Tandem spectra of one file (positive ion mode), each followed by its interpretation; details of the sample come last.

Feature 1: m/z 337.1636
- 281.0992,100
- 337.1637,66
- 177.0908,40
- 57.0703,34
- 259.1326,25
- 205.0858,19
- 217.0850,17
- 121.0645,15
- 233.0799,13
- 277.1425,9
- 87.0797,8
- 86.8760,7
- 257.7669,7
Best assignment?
Likely formula C18H24O6 ([M+H]+, ion C18H25O6+). Retention 273 s.
Assigned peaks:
  m/z 57.0703 C4H9+
  m/z 87.0797 C5H11O+
  m/z 121.0645 C8H9O+
  m/z 177.0908 C11H13O2+ (loss of C7H12O4)
  m/z 205.0858 C12H13O3+ (loss of C6H12O3)
  m/z 217.0850 C13H13O3+ (loss of C5H12O3)
  m/z 233.0799 C13H13O4+ (loss of C5H12O2)
  m/z 259.1326 C16H19O3+ (loss of C2H6O3)
  m/z 277.1425 C16H21O4+ (loss of C2H4O2)
  m/z 337.1637 precursor

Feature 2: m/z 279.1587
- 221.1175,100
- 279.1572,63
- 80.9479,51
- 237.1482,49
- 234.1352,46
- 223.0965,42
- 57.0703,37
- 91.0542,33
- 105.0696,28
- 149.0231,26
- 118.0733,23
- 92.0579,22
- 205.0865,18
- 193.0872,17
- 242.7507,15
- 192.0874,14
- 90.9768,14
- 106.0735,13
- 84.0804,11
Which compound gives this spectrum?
Losses from the precursor: C2H2O to 237.1482, C4H8 to 223.0965. Small ions: 105.0696 C8H9+, 91.0542 C7H7+, 84.0804 C5H10N+, 57.0703 C4H9+. Possible markers: 91.0542 (benzyl or tropylium). No confident formula. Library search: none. Retention 278 s.

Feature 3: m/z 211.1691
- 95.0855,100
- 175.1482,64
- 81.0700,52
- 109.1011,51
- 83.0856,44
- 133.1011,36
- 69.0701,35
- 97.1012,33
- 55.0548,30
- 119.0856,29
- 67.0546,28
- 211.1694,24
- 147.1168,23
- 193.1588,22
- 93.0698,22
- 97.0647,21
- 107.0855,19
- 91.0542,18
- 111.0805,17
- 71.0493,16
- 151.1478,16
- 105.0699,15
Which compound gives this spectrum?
Likely the lipid FA 13:1;O (C13H24O3, [M+H-H2O]+). Retention 281 s.
Assigned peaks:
  m/z 55.0548 C4H7+ (loss of C9H16O2)
  m/z 67.0546 C5H7+ (loss of C8H16O2)
  m/z 69.0701 C5H9+ (loss of C8H14O2)
  m/z 71.0493 C4H7O+ (loss of C9H16O)
  m/z 81.0700 C6H9+ (loss of C7H14O2)
  m/z 83.0856 C6H11+ (loss of C7H12O2)
  m/z 91.0542 C7H7+ (loss of C6H16O2)
  m/z 93.0698 C7H9+ (loss of C6H14O2)
  m/z 95.0855 C7H11+ (loss of C6H12O2)
  m/z 97.0647 C6H9O+ (loss of C7H14O)
  m/z 97.1012 C7H13+ (loss of C6H10O2)
  m/z 105.0699 C8H9+ (loss of C5H14O2)
  m/z 107.0855 C8H11+ (loss of C5H12O2)
  m/z 109.1011 C8H13+ (loss of C5H10O2)
  m/z 111.0805 C7H11O+ (loss of C6H12O)
  m/z 133.1011 C10H13+ (loss of C3H10O2)
  m/z 147.1168 C11H15+ (loss of C2H8O2)
  m/z 151.1478 C11H19+ (loss of C2H4O2)
  m/z 175.1482 C13H19+ (loss of 2 H2O)
  m/z 193.1588 C13H21O+ (loss of H2O)
  m/z 211.1694 precursor

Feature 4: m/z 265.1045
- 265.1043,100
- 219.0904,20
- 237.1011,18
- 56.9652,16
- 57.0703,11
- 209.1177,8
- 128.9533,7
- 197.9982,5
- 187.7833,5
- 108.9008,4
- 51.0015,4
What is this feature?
Ion formula probably C12H18NaO5+. A better scan would help confirm this. Retention 282 s.

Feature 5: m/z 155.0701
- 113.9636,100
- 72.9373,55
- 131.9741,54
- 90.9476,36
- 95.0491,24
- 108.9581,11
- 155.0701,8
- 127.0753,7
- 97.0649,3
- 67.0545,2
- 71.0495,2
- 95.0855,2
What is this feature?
Ion formula C8H11O3+; adduct and structure open. Some main peaks are unassigned, so the spectrum may be mixed. Retention 283 s.

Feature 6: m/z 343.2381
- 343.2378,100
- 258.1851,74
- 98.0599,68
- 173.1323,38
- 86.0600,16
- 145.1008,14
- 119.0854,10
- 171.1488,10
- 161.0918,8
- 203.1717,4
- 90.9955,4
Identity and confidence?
Ion formula probably C21H31N2O2+. A better scan would help confirm this. Retention 290 s.
Assigned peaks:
  m/z 86.0600 C4H8NO+
  m/z 98.0599 C5H8NO+
  m/z 119.0854 C9H11+
  m/z 145.1008 C11H13+ (loss of C10H18N2O2)
  m/z 171.1488 C9H19N2O+ (loss of C12H12O)
  m/z 173.1323 C13H17+ (loss of C8H14N2O2)
  m/z 258.1851 C17H24NO+ (loss of C4H7NO)
  m/z 343.2378 precursor

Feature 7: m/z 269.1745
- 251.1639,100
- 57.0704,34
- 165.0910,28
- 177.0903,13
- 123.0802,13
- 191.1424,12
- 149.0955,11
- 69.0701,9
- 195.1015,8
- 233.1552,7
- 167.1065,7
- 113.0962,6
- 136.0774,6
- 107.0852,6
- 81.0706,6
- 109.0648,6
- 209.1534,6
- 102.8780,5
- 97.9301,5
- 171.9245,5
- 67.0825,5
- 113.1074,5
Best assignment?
Likely formula C15H24O4 ([M+H]+, ion C15H25O4+). Retention 298 s.
Chance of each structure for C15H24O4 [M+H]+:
  0.20 Cheimonophyllon E, C=C1C(C(=O)CC(C)C)OC2C1CCC(C)(O)C2O
  0.09 CCC(C)C(=O)C1C(=O)C(C)(C)C(=O)C(C)(C)C1O
  0.71 other
Assigned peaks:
  m/z 57.0704 C4H9+
  m/z 69.0701 C5H9+
  m/z 81.0706 C6H9+ (loss of C9H16O4)
  m/z 107.0852 C8H11+ (loss of C7H14O4)
  m/z 109.0648 C7H9O+ (loss of C8H16O3)
  m/z 113.0962 C7H13O+ (loss of C8H12O3)
  m/z 123.0802 C8H11O+ (loss of C7H14O3)
  m/z 149.0955 C10H13O+ (loss of C5H12O3)
  m/z 165.0910 C10H13O2+ (loss of C5H12O2)
  m/z 167.1065 C10H15O2+ (loss of C5H10O2)
  m/z 191.1424 C13H19O+ (loss of C2H6O3)
  m/z 195.1015 C11H15O3+ (loss of C4H10O)
  m/z 209.1534 C13H21O2+ (loss of C2H4O2)
  m/z 251.1639 C15H23O3+ (loss of H2O)

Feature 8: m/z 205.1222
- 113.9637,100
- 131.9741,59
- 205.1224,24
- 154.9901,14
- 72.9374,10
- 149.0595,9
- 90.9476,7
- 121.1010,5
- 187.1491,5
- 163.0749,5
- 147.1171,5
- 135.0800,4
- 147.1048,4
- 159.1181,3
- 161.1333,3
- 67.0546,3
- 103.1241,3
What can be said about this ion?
Likely inorganic or metal-containing ion. Retention 300 s.

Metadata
Source given for the study: environmental samples
Instrument: Q Exactive
Method: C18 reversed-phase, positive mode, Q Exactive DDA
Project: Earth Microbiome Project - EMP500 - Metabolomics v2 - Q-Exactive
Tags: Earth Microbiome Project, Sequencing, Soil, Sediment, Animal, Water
